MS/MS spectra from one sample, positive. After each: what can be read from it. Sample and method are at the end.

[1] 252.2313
strong (>30%): 81.070 [C6H9+] 67.055 [C5H7+] 69.070 [C5H9+] 95.086 [C7H11+] 55.055 [C4H7+] 217.195 [C16H25+ loss of H2O + NH3] 83.086 [C6H11+]
medium (5-30%): 235.205 [C16H27O+ loss of NH3] 109.101 [C8H13+] 252.232 [C16H30NO+ precursor] 93.070 [C7H9+] 91.055 [C7H7+] 97.101 [C7H13+] 79.055 [C6H7+] 133.101 [C10H13+] 137.132 [C10H17+] 57.070 [C4H9+] 123.117 [C9H15+]
A weak lead: FA 16:2 amide, C16H29NO, [M+H]+. (p = 0.55). RT 920 s.

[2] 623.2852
strong (>30%): 563.264 275.200 [C16H25N3O+•]
medium (5-30%): 91.055 [C7H7+] 79.055 [C6H7+] 67.055 [C5H7+] 81.070 [C6H9+] 105.070 [C8H9+] 93.070 [C7H9+] 623.286 [C36H39N4O6+ precursor] 131.086 [C10H11+] 209.107 [C14H13N2+] 107.086 [C8H11+] 55.055 [C4H7+] 95.086 [C7H11+] 257.189 119.086 [C9H11+] 95.050 [C6H7O+] 223.123 [C15H15N2+]
Ion formula probably C36H39N4O6+. This ion alone may not settle the call. (p = 0.83). RT 921 s.

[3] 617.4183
strong (>30%): 105.070 [C8H9+] 91.055 [C7H7+] 55.055 [C4H7+] 107.086 [C8H11+] 93.070 [C7H9+] 83.086 [C6H11+] 119.086 [C9H11+] 67.055 [C5H7+] 79.055 [C6H7+] 143.085 [C11H11+] 128.062 [C10H8+•] 81.070 [C6H9+] 131.086 [C10H11+] 157.101 [C12H13+] 95.049 [C6H7O+] 142.077 [C11H10+•] 95.086 [C7H11+] 145.101 [C11H13+]
Ion formula probably C40H57O5+. (p = 0.77). RT 927 s.

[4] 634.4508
strong (>30%): 89.060 [C4H9O2+] 69.070 [C5H9+] 81.070 [C6H9+] 493.388 [C30H53O5+] 67.055 [C5H7+] 133.086 [C6H13O3+] 93.070 [C7H9+] 91.055 [C7H7+] 71.086 [C5H11+] 95.086 [C7H11+] 139.112 [C9H15O+]
medium (5-30%): 57.070 [C4H9+] 291.231 [C19H31O2+] 247.205 [C17H27O+] 121.101 [C9H13+] 55.055 [C4H7+] 121.065 [C8H9O+] 79.055 [C6H7+]
Likely Nonoxynol-9, CCCCCCCCCc1ccc(OCCOCCOCCOCCOCCOCCOCCOCCOCCO)cc1 or a close isomer (C33H60O10, [M+NH4]+). (p = 0.73). RT 932 s.
Ranked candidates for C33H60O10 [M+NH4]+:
- 0.13 Nonoxynol-9, CCCCCCCCCc1ccc(OCCOCCOCCOCCOCCOCCOCCOCCOCCO)cc1
- 0.87 none of these

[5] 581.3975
strong (>30%): 105.070 91.055 157.101 119.086 142.078 143.085 179.085 581.398 55.055 169.101 67.055 107.086 83.086 145.101 155.085 79.055 209.132 195.117
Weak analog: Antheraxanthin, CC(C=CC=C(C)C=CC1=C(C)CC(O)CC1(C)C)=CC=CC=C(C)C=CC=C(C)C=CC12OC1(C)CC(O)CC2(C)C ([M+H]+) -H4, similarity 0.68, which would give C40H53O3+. Formula candidates: C40H53O3+ 0.83. Top candidate: [M+H]+ of C40H52O3. Assuming C40H53O3+: peaks explained: 209.132 C16H17+, 195.117 C15H15+, 179.085 C14H11+, 169.101 C13H13+, 157.101 C12H13+, 155.085 C12H11+, 145.101 C11H13+, 143.085 C11H11+, 119.086 C9H11+, 107.086 C8H11+, 105.070 C8H9+, 91.055 C7H7+, 83.086 C6H11+, 79.055 C6H7+, 67.055 C5H7+, 55.055 C4H7+. RT 934 s.

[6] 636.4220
strong (>30%): 495.404 [C30H55O5+] 81.070 [C6H9+] 95.086 [C7H11+] 67.055 [C5H7+] 57.071 [C4H9+]
medium (5-30%): 71.086 [C5H11+] 69.070 [C5H9+] 208.169 [C13H22NO+] 79.055 [C6H7+] 85.065 [C5H9O+] 147.117 [C11H15+] 226.180 83.086 [C6H11+] 55.055 [C4H7+] 85.102 [C6H13+] 165.127 [C11H17O+] 109.101 [C8H13+] 239.237 [C16H31O+]
A weak lead: PE 27:1;O, C32H62NO9P, [M+H]+. (p = 0.94). RT 937 s.

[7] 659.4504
strong (>30%): 81.070 [C6H9+] 71.050 [C4H7O+] 79.055 [C6H7+] 91.055 [C7H7+] 67.055 [C5H7+]
medium (5-30%): 105.070 [C8H9+] 93.070 [C7H9+] 95.086 [C7H11+] 119.086 [C9H11+] 95.050 [C6H7O+] 55.055 [C4H7+] 113.096 [C7H13O+] 107.086 [C8H11+] 131.086 [C10H11+] 69.070 [C5H9+] 109.065 [C7H9O+] 275.200 [C18H27O2+] 137.096 [C9H13O+]
Ion formula probably C39H63O8+. (p = 0.59). RT 938 s.

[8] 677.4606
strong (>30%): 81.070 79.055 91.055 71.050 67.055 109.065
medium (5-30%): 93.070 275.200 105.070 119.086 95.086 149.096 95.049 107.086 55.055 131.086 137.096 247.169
Formula candidates: C39H65O9+ 0.83. Top candidate: [M+H]+ of C39H64O9. Assuming C39H65O9+: assigned ions: 275.200 C18H27O2+, 149.096 C10H13O+, 137.096 C9H13O+, 131.086 C10H11+, 119.086 C9H11+, 109.065 C7H9O+, 107.086 C8H11+, 105.070 C8H9+, 95.086 C7H11+, 95.049 C6H7O+, 93.070 C7H9+, 91.055 C7H7+, 81.070 C6H9+, 79.055 C6H7+, 71.050 C4H7O+, 67.055 C5H7+, 55.055 C4H7+. RT 938 s.

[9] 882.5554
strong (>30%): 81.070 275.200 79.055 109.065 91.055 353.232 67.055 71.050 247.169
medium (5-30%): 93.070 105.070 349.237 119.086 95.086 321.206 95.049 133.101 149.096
Low-mass fragments fit 133.101 C10H13+, 119.086 C9H11+, 109.065 C7H9O+, 105.070 C8H9+, 95.086 C7H11+, 95.049 C6H7O+, 93.070 C7H9+, 91.055 C7H7+, 81.070 C6H9+, 79.055 C6H7+, 71.050 C4H7O+, 67.055 C5H7+. Commonly read as 91.055 (benzyl or tropylium), though other structures fit. RT 940 s.

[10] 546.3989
strong (>30%): 89.060 133.086 71.086 [C5H11+] 121.065 [C8H9O+] 291.232 [C19H31O2+] 165.091 [C10H13O2+] 247.205 57.071 [C4H9+]
medium (5-30%): 85.102 [C6H13+] 216.206 91.055 [C7H7+] 93.070 [C7H9+] 87.045 [C4H7O2+] 119.086 [C9H11+] 95.050 [C6H7O+] 147.080 [C10H11O+] 107.050 [C7H7O+] 149.096 [C10H13O+]
Tentatively CCCCCCCCCc1ccc(OCCOCCOCCOCCOCCOCCOCCO)cc1 or a related isomer (C29H52O8, [M+NH4]+). Likely class: Phenol ethers. (p = 0.52). RT 941 s.
Ranked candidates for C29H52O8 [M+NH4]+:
- 0.46 CCCCCCCCCc1ccc(OCCOCCOCCOCCOCCOCCOCCO)cc1
- 0.09 CCCCCCC(C)(C)c1ccc(OCCOCCOCCOCCOCCOCCOCCO)cc1
- 0.04 CCC(C)CCC(CC)c1ccc(OCCOCCOCCOCCOCCOCCOCCO)cc1
- 0.41 none of these

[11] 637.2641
strong (>30%): 637.265 [C36H37N4O7+ precursor] 577.244 [C34H33N4O5+ loss of C2H4O2] 496.407 81.070 [C6H9+] 95.086 [C7H11+]
medium (5-30%): 67.055 [C5H7+] 57.071 [C4H9+] 69.071 [C5H9+] 403.190 85.065 [C5H9O+] 593.275 [C35H37N4O5+ loss of CO2] 96.089 82.074 71.086 [C5H11+] 401.176 55.055 [C4H7+] 533.255 431.186
Ion C36H37N4O7+, likely [M+H]+ of C36H36N4O7; structure open. A better scan would help confirm this. (p = 0.75). RT 944 s.

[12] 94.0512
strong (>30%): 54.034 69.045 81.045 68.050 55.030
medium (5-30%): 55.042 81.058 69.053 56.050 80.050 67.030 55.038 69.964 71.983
Low-mass fragments fit 81.045 C4H5N2+, 80.050 C5H6N+, 67.030 C3H3N2+, 56.050 C3H6N+. RT 945 s.

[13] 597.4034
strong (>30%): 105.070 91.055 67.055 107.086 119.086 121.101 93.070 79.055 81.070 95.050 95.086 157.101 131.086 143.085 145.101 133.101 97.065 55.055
Formula candidates: C39H53N2O3+ 0.40. Low-mass fragments fit 157.101 C12H13+, 145.101 C11H13+, 143.085 C11H11+, 133.101 C10H13+, 131.086 C10H11+, 121.101 C9H13+, 119.086 C9H11+, 107.086 C8H11+, 105.070 C8H9+, 97.065 C6H9O+, 95.086 C7H11+, 95.050 C6H7O+, 93.070 C7H9+, 91.055 C7H7+, 81.070 C6H9+, 79.055 C6H7+, 67.055 C5H7+, 55.055 C4H7+. Commonly read as 91.055 (benzyl or tropylium), though other structures fit. RT 957 s.

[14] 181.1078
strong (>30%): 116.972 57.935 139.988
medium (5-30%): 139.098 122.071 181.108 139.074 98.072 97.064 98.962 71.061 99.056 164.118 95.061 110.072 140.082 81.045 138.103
Composition C8H13N4O+; not identified further. This ion alone may not settle the call. Much of the strong signal is not assigned to this ion. RT 968 s.

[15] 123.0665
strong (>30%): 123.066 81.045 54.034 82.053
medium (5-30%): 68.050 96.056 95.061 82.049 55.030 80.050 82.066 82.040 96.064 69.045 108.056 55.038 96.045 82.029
Formula candidates: C5H7N4+ 0.72. Top candidate: [M+H]+ of C5H6N4. Assuming C5H7N4+: fragment formulas: 96.056 C4H6N3+, 82.040 C3H4N3+, 81.045 C4H5N2+, 69.045 C3H5N2+, 68.050 C4H6N+, 55.030 C2H3N2+, 54.034 C3H4N+. Precursor loses HCN to 96.056. RT 969 s.

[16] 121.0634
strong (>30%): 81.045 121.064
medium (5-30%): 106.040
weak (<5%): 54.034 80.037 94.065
Low-mass fragments fit 106.040 C5H4N3+, 81.045 C4H5N2+. RT 970 s.

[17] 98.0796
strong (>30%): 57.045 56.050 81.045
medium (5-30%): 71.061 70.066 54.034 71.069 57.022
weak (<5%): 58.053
Not annotated. RT 971 s.

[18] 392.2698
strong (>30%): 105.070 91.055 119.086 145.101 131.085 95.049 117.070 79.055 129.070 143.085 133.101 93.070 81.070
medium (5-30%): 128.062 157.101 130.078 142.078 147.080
Formula candidates: C25H34N3O+ 0.18; C23H39NO2P+ 0.12. Low-mass fragments fit 157.101 C12H13+, 145.101 C11H13+, 143.085 C11H11+, 133.101 C10H13+, 131.085 C10H11+, 129.070 C10H9+, 119.086 C9H11+, 117.070 C9H9+, 105.070 C8H9+, 95.049 C6H7O+, 93.070 C7H9+, 91.055 C7H7+, 81.070 C6H9+, 79.055 C6H7+. Commonly read as 91.055 (benzyl or tropylium), though other structures fit. RT 972 s.

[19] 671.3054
strong (>30%): 671.307 [C37H43N4O8+ precursor] 540.273 [C29H38N3O7+] 639.281 [C36H39N4O7+ loss of CH4O] 611.286 [C35H39N4O6+ loss of C2H4O2]
medium (5-30%): 563.265 607.254 589.243 [C32H35N3O8+•] 453.229 395.187 593.275 438.205 363.160 579.260 [C34H35N4O5+ loss of C3H8O3] 421.202 [C26H29O5+] 393.207 [C25H29O4+] 407.186 512.276 [C28H38N3O6+] 449.197
Ion C37H43N4O8+, likely [M+H]+ of C37H42N4O8; structure open. Likely class: Tetrapyrroles and derivatives. (p = 0.78). RT 975 s.

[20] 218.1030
strong (>30%): 180.077 81.045 [C4H5N2+] 218.103 [C10H12N5O+ precursor] 135.066 [C6H7N4+ loss of C4H5NO] 122.071 [C6H8N3+ loss of C4H4N2O] 176.093 [C8H10N5+ loss of C2H2O]
medium (5-30%): 134.071 [C7H8N3+ loss of C3H4N2O] 120.056 [C6H6N3+ loss of C4H6N2O] 108.056 [C5H6N3+] 149.082 [C7H9N4+ loss of C3H3NO] 95.061 [C5H7N2+] 161.082 [C8H9N4+ loss of C2H3NO] 93.045 [C5H5N2+] 67.030 [C3H3N2+] 177.077 [C8H9N4O+ loss of C2H3N] 68.050 [C4H6N+] 121.064 [C6H7N3+•] 136.087 [C7H10N3+ loss of C3H2N2O]
Ion formula probably C10H12N5O+. This ion alone may not settle the call. (p = 0.90). RT 977 s.

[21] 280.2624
strong (>30%): 69.070 [C5H9+] 55.055 [C4H7+] 81.070 [C6H9+] 95.086 [C7H11+] 67.055 [C5H7+] 83.086 [C6H11+] 263.237 [C18H31O+ loss of NH3] 109.101 [C8H13+]
medium (5-30%): 245.226 [C18H29+ loss of H2O + NH3] 97.102 [C7H13+] 93.070 [C7H9+] 79.055 [C6H7+] 123.117 [C9H15+] 280.263 [C18H34NO+ precursor] 57.071 [C4H9+] 91.055 [C7H7+] 121.101 [C9H13+] 107.086 [C8H11+]
A weak lead: FA 18:2 amide, C18H33NO, [M+H]+. (p = 0.66). RT 983 s.

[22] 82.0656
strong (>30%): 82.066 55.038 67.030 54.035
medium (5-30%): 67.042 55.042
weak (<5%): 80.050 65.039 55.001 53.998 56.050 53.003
Ion C5H8N+, likely [M+H]+ of C5H7N; structure open. RT 984 s.

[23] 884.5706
strong (>30%): 275.200 [C18H27O2+] 81.070 [C6H9+] 79.055 [C6H7+] 91.055 [C7H7+] 67.055 [C5H7+] 105.070 [C8H9+] 381.263 [C22H37O5+]
medium (5-30%): 95.086 [C7H11+] 93.070 [C7H9+] 71.050 [C4H7O+] 119.086 [C9H11+] 349.237 109.065 [C7H9O+] 307.226 107.086 [C8H11+] 147.117 [C11H15+] 95.050 [C6H7O+] 133.101 [C10H13+]
Ion C47H82NO14+, likely [M+NH4]+ of C47H78O14; structure open. (p = 0.83). RT 984 s.

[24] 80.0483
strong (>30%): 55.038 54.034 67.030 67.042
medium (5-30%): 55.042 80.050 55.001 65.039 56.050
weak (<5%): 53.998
Low-mass fragments fit 65.039 C5H5+, 56.050 C3H6N+, 54.034 C3H4N+. RT 984 s.

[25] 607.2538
strong (>30%): 607.255 [C35H35N4O6+ precursor] 547.234 [C33H31N4O4+ loss of C2H4O2] 579.259 [C34H35N4O5+ loss of CO]
medium (5-30%): 431.186 [C27H27O5+] 519.239 403.191 [C26H27O4+] 445.202 419.222 [C27H31O4+] 417.170 [C26H25O5+] 389.175 [C25H25O4+] 405.207 417.206 375.160 [C24H23O4+] 387.160 373.144 [C24H21O4+] 432.194 388.168 [C23H22N3O3+] 446.209 [C26H28N3O4+]
Ion C35H35N4O6+, likely [M+H]+ of C35H34N4O6; structure open. Likely class: Tetrapyrroles and derivatives. (p = 0.89). RT 986 s.

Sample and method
Organism or sample type: Arabidopsis thaliana
Mass spectrometer: Q Exactive
Preparation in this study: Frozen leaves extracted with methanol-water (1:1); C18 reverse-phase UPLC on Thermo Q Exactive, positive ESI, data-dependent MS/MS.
Run details: material: leaves; extract: methanol-water (1:1); time: 0 h after wounding; method: C18 reverse phase, positive ESI, Q Exactive; genotype: wild type (Col); treatment: wounding; setting: ambient light
Title: Athaliana WT mutant 0-6h positive mode
